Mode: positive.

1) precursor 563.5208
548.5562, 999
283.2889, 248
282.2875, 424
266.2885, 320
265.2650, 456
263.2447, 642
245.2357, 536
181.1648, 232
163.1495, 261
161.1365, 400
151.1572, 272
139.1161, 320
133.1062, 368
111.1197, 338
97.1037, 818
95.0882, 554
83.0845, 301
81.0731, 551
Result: Fragments with one fitting formula: 163.1495 C12H19+. Formula: undetermined. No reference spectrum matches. Retention 9.4 min.

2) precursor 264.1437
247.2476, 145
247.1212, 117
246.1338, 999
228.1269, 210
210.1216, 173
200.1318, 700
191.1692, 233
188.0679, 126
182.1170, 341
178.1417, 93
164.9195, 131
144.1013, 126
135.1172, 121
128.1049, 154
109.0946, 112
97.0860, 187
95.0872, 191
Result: Precursor loses H2O to 246.1338. Likely formula C11H21NO6 ([M+H]+, ion C11H22NO6+). Much of the strong signal is not assigned to this ion. Retention 10.1 min.

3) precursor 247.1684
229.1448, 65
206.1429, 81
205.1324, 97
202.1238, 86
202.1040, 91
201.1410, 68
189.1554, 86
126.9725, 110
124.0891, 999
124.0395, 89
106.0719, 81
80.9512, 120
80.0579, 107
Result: The ion is C12H19N6+. A better scan would help confirm this. Much of the strong signal is not assigned to this ion. Retention 10.1 min.

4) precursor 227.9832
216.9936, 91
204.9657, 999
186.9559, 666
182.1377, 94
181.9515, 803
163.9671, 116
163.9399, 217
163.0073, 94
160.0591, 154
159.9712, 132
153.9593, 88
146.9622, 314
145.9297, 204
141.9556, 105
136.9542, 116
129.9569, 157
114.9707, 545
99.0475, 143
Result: Reads as inorganic or metal-containing ion. (p = 0.80). Retention 11.3 min.

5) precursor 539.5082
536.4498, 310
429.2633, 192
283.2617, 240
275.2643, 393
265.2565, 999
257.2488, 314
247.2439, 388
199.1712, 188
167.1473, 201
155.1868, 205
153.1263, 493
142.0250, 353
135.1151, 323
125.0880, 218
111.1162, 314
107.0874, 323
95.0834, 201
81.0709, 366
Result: Fragments with one fitting formula: 111.1162 C8H15+, 81.0709 C6H9+. Formula: undetermined. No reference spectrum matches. Retention 11.8 min.

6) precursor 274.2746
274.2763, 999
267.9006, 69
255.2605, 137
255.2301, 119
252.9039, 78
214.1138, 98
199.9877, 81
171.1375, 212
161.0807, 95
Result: Ion formula probably C16H36NO2+. Retention 12.1 min.

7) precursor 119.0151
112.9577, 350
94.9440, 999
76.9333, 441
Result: Reads as inorganic or metal-containing ion. (p = 0.80). Retention 12.7 min.

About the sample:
Source: Homo sapiens
Mass spectrometer: maXis
Study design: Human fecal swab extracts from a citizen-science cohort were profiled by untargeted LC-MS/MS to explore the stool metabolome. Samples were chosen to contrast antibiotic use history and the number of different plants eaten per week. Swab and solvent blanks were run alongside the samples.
Extract: 90% ethanol
Material: feces (swab extract)
Data set: AMG 500 09202016
Keywords: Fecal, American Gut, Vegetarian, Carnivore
